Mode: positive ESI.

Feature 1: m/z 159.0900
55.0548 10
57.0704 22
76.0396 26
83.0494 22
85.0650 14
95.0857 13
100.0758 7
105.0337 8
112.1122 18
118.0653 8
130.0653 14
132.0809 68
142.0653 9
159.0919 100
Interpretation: C10H11N2+; most likely C10H10N2 as [M+H]+. No structure assigned. Retention time: 1.4 min.

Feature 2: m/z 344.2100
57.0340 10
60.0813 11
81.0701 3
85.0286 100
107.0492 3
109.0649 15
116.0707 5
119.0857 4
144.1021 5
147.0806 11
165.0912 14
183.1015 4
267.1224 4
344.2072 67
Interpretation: Low-mass fragments fit 116.0707 C5H10NO2+, 109.0649 C7H9O+, 85.0286 C4H5O2+, 60.0813 C3H10N+, 57.0340 C3H5O+. Commonly read as 85.0286 (the acylcarnitine marker), though other structures fit. Retention time: 1.7 min.

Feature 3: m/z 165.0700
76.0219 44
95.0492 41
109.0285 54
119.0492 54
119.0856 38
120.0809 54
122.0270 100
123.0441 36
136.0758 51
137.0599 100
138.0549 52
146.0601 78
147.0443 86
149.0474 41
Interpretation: Not annotated. Retention time: 1.4 min.

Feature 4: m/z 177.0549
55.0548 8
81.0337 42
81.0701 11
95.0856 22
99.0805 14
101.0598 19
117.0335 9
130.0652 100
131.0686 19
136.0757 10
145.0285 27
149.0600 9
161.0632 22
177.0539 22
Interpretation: Assigned ions: 145.0285 C9H5O2+, 81.0337 C5H5O+. Best ion formula, uncertain: C10H9O3+. Much of the strong signal is not assigned to this ion. Retention time: 1.1 min.

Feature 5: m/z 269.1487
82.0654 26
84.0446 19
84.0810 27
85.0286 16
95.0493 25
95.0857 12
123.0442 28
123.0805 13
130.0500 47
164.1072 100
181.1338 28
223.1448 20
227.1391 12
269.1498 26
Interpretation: Assigned ions: 181.1338 C10H17N2O+, 164.1072 C10H14NO+, 130.0500 C5H8NO3+, 123.0442 C7H7O2+, 84.0810 C5H10N+, 82.0654 C5H8N+. C13H21N2O4+; most likely C13H20N2O4 as [M+H]+. No structure assigned. Estimated probability 0.77. Retention time: 1.3 min.

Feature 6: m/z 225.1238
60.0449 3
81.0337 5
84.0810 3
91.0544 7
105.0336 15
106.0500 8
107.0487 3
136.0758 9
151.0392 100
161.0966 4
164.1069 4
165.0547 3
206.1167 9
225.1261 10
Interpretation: C11H17N2O3+; most likely C11H16N2O3 as [M+H]+. No structure assigned. This scan alone may not settle the call. Estimated probability 0.72. Retention time: 1.4 min.

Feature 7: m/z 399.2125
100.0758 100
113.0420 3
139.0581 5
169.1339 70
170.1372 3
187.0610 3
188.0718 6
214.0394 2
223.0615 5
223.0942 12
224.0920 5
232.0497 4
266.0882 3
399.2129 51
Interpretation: Low-mass fragments fit 169.1339 C9H17N2O+, 100.0758 C5H10NO+. Retention time: 1.0 min.

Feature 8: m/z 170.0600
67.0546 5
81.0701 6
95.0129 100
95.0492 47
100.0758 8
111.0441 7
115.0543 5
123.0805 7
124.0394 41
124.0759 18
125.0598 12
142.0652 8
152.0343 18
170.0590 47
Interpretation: Main product ions: 142.0652 C10H8N+, 115.0543 C9H7+. Best ion formula, uncertain: C11H8NO+. May be an in-source fragment. Much of the strong signal is not assigned to this ion. Retention time: 1.4 min.

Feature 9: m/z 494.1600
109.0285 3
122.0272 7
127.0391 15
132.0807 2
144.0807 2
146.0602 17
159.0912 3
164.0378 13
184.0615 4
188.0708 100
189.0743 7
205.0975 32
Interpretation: Formula candidates: C22H28N3O8S+ 0.19. Low-mass fragments fit 127.0391 C6H7O3+. Retention time: 1.2 min.

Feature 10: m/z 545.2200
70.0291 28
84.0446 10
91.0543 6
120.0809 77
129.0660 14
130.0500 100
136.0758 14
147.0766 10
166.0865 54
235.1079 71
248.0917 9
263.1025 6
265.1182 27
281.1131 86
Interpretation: Low-mass fragments fit 147.0766 C5H11N2O3+, 130.0500 C5H8NO3+, 129.0660 C5H9N2O2+, 120.0809 C8H10N+, 70.0291 C3H4NO+. Commonly read as 120.0809 (phenylalanine immonium), though other structures fit. Retention time: 1.6 min.

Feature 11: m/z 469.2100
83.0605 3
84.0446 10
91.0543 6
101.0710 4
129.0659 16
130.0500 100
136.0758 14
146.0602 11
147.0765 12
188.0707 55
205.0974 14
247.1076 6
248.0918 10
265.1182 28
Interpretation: Fragment formulas: 265.1182 C13H17N2O4+, 205.0974 C11H13N2O2+, 188.0707 C11H10NO2+, 136.0758 C8H10NO+, 130.0500 C5H8NO3+, 129.0659 C5H9N2O2+. Best ion formula, uncertain: C24H29N4O6+. Class: Carboxylic acids and derivatives. Estimated probability 0.76. Retention time: 1.6 min.

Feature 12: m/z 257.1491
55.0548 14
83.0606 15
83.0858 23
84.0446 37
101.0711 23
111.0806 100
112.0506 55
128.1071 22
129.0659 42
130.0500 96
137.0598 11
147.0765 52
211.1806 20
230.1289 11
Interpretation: Peaks explained: 147.0765 C5H11N2O3+, 130.0500 C5H8NO3+, 129.0659 C5H9N2O2+, 111.0806 C7H11O+. C12H21N2O4+; most likely C12H20N2O4 as [M+H]+. No structure assigned. Class: Carboxylic acids and derivatives. Estimated probability 0.72. Retention time: 1.4 min.
Candidates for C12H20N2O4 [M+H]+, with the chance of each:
  N(2)-[(2E)-3-methylhex-2-enoyl]-glutamine, CCCC(C)=CC(=O)NC(CCC(N)=O)C(=O)O 17%
  5-amino-2-(hept-2-enoylamino)-5-oxopentanoic acid, CCCCC=CC(=O)NC(CCC(N)=O)C(=O)O (in silico) 6%
  other 77%

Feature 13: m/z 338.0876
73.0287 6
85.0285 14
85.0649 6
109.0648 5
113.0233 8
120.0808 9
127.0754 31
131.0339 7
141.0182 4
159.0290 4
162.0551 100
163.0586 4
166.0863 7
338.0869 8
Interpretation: Main product ions: 162.0551 C9H8NO2+, 127.0754 C7H11O2+, 120.0808 C8H10N+, 85.0285 C4H5O2+. C15H16NO8+; most likely C15H15NO8 as [M+H]+. No structure assigned. Class: Organooxygen compounds. Estimated probability 0.85. Retention time: 1.5 min.

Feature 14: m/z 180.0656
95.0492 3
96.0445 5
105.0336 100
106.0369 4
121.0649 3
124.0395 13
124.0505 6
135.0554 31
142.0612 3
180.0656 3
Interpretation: Main product ions: 124.0395 C6H6NO2+, 105.0336 C7H5O+, 96.0445 C5H6NO+. Likely Hippuric acid, O=C(O)CNC(=O)c1ccccc1 (C9H9NO3, [M+H]+). Class: Benzene and substituted derivatives. Estimated probability 0.90. Retention time: 1.0 min.
Candidates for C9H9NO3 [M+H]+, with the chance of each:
  Hippuric acid, O=C(O)CNC(=O)c1ccccc1 90%
  other 10%

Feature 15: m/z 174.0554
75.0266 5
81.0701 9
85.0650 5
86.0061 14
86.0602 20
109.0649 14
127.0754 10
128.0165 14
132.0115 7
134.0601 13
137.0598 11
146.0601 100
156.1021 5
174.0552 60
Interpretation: C10H8NO2+; most likely C10H7NO2 as [M+H]+. No structure assigned. Estimated probability 0.87. Retention time: 1.2 min.

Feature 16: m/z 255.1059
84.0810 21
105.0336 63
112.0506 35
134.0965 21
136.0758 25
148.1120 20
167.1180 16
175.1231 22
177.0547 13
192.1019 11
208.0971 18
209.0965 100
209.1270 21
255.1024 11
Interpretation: Low-mass fragments fit 112.0506 C4H6N3O+. Retention time: 1.2 min.

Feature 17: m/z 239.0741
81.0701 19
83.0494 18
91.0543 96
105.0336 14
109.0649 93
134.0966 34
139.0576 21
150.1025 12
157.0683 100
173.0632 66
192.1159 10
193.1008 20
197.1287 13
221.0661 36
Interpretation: Formula candidates: C12H15O3S+ 0.86. Low-mass fragments fit 109.0649 C7H9O+, 91.0543 C7H7+, 83.0494 C5H7O+, 81.0701 C6H9+. Commonly read as 91.0543 (benzyl or tropylium), though other structures fit. Retention time: 1.3 min.

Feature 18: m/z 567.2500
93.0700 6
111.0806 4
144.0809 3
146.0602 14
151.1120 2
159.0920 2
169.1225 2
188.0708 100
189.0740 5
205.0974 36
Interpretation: Fragment formulas: 205.0974 C11H13N2O2+, 188.0708 C11H10NO2+, 146.0602 C9H8NO+. Best ion formula, uncertain: C34H35N2O6+. Estimated probability 0.54. Retention time: 1.4 min.
Candidates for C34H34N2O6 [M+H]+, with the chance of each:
  COc1cc2ccc3c4c(c(OC)c(OC)c3c2cc1OC)C=C(C(=O)c1ccc2c(c1)CCN2C(C)=O)N(C)CC4 20%
  other 80%

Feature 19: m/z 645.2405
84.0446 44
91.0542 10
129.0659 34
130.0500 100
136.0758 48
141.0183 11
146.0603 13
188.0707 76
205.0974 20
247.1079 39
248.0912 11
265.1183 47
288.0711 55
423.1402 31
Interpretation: Assigned ions: 288.0711 C11H14NO8+, 188.0707 C11H10NO2+, 130.0500 C5H8NO3+. Best ion formula, uncertain: C30H37N4O12+. Estimated probability 0.70. Retention time: 1.4 min.

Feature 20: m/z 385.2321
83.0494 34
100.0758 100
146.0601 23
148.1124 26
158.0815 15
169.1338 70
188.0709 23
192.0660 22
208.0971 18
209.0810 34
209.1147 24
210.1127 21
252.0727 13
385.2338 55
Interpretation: Assigned ions: 169.1338 C9H17N2O+, 100.0758 C5H10NO+, 83.0494 C5H7O+. Best ion formula, uncertain: C19H33N2O6+. Estimated probability 0.66. Retention time: 1.0 min.

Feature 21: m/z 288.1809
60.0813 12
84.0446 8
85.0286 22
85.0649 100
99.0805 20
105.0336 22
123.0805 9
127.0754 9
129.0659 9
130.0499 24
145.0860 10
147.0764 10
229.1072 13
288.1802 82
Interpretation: Main product ions: 130.0499 C5H8NO3+, 105.0336 C7H5O+, 85.0649 C5H9O+, 85.0286 C4H5O2+. C14H26NO5+; most likely C14H25NO5 as [M+H]+. No structure assigned. Estimated probability 0.88. Retention time: 1.4 min.
Candidates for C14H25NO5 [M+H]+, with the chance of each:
  C[N+](C)(C)CC(CC(=O)[O-])OC(=O)CC1CCCCO1 (in silico) 9%
  other 91%

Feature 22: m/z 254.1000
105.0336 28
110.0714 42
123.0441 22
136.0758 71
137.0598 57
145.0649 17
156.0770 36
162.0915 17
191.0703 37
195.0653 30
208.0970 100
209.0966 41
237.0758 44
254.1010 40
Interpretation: Ion formula C10H17NNaO5+; adduct and structure open. Another ion of the same compound would help confirm this. Retention time: 1.4 min.

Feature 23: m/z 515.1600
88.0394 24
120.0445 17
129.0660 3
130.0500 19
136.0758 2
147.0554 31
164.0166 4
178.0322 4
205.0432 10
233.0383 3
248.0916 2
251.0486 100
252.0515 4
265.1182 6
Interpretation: Low-mass fragments fit 130.0500 C5H8NO3+, 88.0394 C3H6NO2+. Retention time: 1.7 min.

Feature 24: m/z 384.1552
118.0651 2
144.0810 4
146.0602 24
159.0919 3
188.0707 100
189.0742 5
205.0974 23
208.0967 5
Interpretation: Assigned ions: 188.0707 C11H10NO2+, 146.0602 C9H8NO+. Best ion formula, uncertain: C20H22N3O5+. Class: Carboxylic acids and derivatives. Estimated probability 0.70. Retention time: 1.4 min.

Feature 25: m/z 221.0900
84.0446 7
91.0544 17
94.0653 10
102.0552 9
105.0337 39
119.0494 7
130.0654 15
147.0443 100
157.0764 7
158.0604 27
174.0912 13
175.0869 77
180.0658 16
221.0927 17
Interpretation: Fragment formulas: 175.0869 C10H11N2O+, 147.0443 C9H7O2+, 105.0337 C7H5O+. C11H13N2O3+; most likely C11H12N2O3 as [M+H]+. No structure assigned. Estimated probability 0.82. Retention time: 1.8 min.

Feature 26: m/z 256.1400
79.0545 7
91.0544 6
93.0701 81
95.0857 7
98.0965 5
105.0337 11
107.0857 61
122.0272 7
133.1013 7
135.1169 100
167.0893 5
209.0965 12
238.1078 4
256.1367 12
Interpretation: Unknown. Retention time: 1.8 min.

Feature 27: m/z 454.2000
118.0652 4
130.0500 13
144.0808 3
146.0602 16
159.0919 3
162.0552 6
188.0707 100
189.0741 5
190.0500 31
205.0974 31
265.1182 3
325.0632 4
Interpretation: Formula candidates: C21H32N3O6S+ 0.10. Low-mass fragments fit 130.0500 C5H8NO3+. Retention time: 1.4 min.

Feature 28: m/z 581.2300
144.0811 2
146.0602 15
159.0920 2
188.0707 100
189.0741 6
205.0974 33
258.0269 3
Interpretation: Formula candidates: C22H37N4O14+ 0.23. Retention time: 1.5 min.

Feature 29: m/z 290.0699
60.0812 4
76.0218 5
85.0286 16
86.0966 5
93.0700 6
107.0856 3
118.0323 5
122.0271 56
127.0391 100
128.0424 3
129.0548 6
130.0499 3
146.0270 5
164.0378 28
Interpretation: Main product ions: 127.0391 C6H7O3+, 122.0271 C3H8NO2S+. C11H16NO6S+; most likely C11H15NO6S as [M+H]+. No structure assigned. Class: Carboxylic acids and derivatives. Estimated probability 0.86. Retention time: 1.2 min.

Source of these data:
Species: Homo sapiens
Mass spectrometer: Q Exactive
Clinical group: healthy
Material: urine
Extract: methanol
Method: C18 positive ESI, Q Exactive
Project: Amerindians UrbanizationGradient
Keywords: feces, urine, skin, urban
MassIVE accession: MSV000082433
